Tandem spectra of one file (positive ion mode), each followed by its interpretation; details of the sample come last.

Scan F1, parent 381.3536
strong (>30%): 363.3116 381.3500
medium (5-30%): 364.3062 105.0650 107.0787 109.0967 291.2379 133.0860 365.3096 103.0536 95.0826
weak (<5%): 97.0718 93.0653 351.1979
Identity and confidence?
Ion formula probably C28H45+. Another ion of the same compound would help confirm this. Much of the strong signal is not assigned to this ion. Retention time: 1652 s.

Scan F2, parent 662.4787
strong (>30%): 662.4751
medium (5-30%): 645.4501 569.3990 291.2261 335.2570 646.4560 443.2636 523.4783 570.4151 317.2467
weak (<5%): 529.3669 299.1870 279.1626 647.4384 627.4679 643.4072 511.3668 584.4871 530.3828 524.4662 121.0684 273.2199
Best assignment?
Losses from the precursor: NH3 to 645.4501. Candidate ion formulas, none certain: C35H69NO8P+ (84% of fragment height). Under C35H69NO8P+: peaks explained: 645.4501 C35H66O8P+, 570.4151 C28H61NO8P+, 569.3990 C32H58O6P+, 529.3669 C29H54O6P+, 524.4662 C32H62NO4+, 335.2570 C21H35O3+, 317.2467 C21H33O2+, 299.1870 C16H27O5+, 273.2199 C19H29O+. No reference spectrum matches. Retention time: 1656 s.

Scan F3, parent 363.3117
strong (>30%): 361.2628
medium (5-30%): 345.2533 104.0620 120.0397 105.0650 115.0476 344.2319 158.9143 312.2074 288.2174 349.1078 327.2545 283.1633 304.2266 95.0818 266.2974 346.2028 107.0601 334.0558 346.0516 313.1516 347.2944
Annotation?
Small ions: 107.0601 C6H7N2+, 105.0650 C3H9N2O2+. Formula: undetermined. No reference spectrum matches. Retention time: 1648 s.

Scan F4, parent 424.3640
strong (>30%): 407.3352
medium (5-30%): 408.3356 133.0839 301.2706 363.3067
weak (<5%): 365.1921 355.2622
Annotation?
[M+NH4]+ of C22H46O6; a weak lead is Laureth-5, CCCCCCCCCCCCOCCOCCOCCOCCOCCO or something close to it. Class: Organooxygen compounds. Confidence 0.66. Retention time: 1644 s.
Peak assignments: 407.3352 C22H47O6+ loss of NH3
Possible structures for C22H46O6 [M+NH4]+ (probability): Laureth-5, CCCCCCCCCCCCOCCOCCOCCOCCOCCO (0.66); CC(C)CCCCCCCCCOCCOCCOCCOCCOCCO (0.04); CCCCCC(C)CCCCCOCCOCCOCCOCCOCCO (0.03); CCCCCCC(C)CCCCOCCOCCOCCOCCOCCO (0.03); not listed (0.24)

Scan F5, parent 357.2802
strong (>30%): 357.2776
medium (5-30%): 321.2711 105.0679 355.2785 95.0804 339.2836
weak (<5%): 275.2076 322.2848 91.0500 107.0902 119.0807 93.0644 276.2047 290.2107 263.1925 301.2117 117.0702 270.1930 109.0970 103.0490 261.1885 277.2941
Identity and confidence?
Small ions: 119.0807 C4H11N2O2+, 117.0702 C9H9+. Formula: undetermined. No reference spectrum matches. Retention time: 1658 s.

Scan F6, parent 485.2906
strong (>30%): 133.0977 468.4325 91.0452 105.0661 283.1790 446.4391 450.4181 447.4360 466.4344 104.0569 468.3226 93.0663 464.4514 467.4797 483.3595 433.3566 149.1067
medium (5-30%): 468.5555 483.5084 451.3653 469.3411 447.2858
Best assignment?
Formula: undetermined. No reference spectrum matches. Retention time: 1642 s.

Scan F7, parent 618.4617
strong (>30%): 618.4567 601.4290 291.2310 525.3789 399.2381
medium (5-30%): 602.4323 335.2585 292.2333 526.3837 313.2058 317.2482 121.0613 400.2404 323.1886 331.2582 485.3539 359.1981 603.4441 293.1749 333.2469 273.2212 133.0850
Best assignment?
Ion C33H64NO9+, likely [M+NH4]+ of C33H60O9; structure open. Confidence 0.81. Retention time: 1669 s.
Peak assignments: 273.2212 C19H29O+; 291.2310 C19H31O2+; 293.1749 C17H25O4+; 313.2058 C20H27NO2+•; 317.2482 C21H33O2+; 323.1886 C21H25NO2+•; 335.2585 C21H35O3+; 485.3539 C30H47NO4+•; 525.3789 C30H53O7+ loss of C3H11NO2; 601.4290 C33H61O9+ loss of NH3; 618.4567 precursor

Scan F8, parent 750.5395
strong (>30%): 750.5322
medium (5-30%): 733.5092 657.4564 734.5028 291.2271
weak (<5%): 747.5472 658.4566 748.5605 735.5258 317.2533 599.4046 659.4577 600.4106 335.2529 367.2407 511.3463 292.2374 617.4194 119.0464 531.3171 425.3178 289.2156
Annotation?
Losses from the precursor: NH3 to 733.5092. Formula: undetermined. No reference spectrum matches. Retention time: 1640 s.

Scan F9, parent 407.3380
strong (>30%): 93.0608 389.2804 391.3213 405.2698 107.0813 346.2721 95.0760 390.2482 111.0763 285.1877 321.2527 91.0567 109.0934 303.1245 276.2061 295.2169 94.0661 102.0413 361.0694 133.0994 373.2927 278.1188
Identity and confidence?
The ion is C22H47O6+. Another ion of the same compound would help confirm this. Much of the strong signal is not assigned to this ion. Retention time: 1643 s.

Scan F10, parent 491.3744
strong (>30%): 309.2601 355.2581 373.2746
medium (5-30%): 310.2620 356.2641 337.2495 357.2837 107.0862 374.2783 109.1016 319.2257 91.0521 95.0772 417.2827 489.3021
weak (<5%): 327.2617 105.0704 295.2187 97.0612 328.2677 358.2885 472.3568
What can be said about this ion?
Small ions: 109.1016 C8H13+, 107.0862 C8H11+. Formula: undetermined. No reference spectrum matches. Retention time: 1661 s.

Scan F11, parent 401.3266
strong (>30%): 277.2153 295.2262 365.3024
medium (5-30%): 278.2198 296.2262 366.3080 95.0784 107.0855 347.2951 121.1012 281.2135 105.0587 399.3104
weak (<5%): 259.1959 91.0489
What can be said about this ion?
Losses from the precursor: 2 H2O to 365.3024. Small ions: 121.1012 C9H13+, 107.0855 C8H11+. Formula: undetermined. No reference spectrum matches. Retention time: 1664 s.

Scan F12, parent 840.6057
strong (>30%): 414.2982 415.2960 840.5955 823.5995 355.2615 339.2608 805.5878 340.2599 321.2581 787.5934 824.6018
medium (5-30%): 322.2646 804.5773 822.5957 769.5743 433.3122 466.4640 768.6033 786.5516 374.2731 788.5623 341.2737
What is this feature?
Losses from the precursor: H2O to 822.5957, 2 H2O to 804.5773. Formula: undetermined. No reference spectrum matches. Retention time: 1672 s.

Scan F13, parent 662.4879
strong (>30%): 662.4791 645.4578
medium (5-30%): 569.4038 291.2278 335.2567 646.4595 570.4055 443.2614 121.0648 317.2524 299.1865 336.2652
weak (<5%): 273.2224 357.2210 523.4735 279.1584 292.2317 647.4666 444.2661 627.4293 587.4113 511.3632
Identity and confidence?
Ion C35H68NO10+, likely [M+NH4]+ of C35H64O10; structure open. Confidence 0.77. Retention time: 1660 s.
Peak assignments: 121.0648 C8H9O+; 273.2224 C19H29O+; 279.1584 C16H23O4+; 299.1865 C16H27O5+; 335.2567 C21H35O3+; 336.2652 C21H36O3+•; 357.2210 C26H29O+; 523.4735 C33H63O4+; 569.4038 C32H57O8+ loss of C3H11NO2; 645.4578 C35H65O10+ loss of NH3; 662.4791 precursor

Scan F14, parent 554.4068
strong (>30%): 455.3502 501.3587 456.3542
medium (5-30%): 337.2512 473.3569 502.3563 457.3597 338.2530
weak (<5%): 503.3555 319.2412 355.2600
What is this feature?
Ion formula probably C31H56NO7+. Confidence 0.83. Retention time: 1671 s.
Peak assignments: 455.3502 C30H47O3+ loss of CH9NO4; 501.3587 C31H49O5+ loss of 2 H2O + NH3; 502.3563 C30H48NO5+ loss of CH8O2

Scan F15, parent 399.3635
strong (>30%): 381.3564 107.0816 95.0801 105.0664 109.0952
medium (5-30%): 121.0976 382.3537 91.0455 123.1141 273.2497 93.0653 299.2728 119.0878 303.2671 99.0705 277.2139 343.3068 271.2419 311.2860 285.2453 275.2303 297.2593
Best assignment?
Ion C28H47O+, likely [M+H]+ of C28H46O; structure open. Much of the strong signal is not assigned to this ion. Retention time: 1651 s.

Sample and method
Source: Bacillus velezensis
Instrument: micrOTOF-Q II
Preparation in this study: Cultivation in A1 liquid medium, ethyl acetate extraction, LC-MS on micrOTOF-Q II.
This injection: material: culture extract; medium: A1 liquid medium; extract: ethyl acetate
Title: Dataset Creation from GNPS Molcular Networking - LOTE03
